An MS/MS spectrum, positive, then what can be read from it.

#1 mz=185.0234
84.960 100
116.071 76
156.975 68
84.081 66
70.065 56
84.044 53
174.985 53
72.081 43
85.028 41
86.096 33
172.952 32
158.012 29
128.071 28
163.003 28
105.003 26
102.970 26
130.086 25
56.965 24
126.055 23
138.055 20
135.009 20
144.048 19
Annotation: Precursor loses HCN to 158.012. It comes off at 23 s.

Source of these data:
Sample origin: Mus musculus
Instrument: Q-Exactive
Study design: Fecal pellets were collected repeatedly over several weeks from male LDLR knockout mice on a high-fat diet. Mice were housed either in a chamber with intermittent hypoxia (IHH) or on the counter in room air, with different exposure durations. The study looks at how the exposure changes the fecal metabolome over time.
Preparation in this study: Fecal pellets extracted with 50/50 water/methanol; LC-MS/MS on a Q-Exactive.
Extract: 50/50 water/methanol
Dose: 6 weeks
Time: collection 5
Medium: high-fat diet
Genotype: LDLR knockout
Cage: 8
Latitude and longitude as deposited: 32.84 N, 117.26 W
Setting: On counter
Material: feces
Treatment: room air control
Data set: Mouse Fecal Metabolites
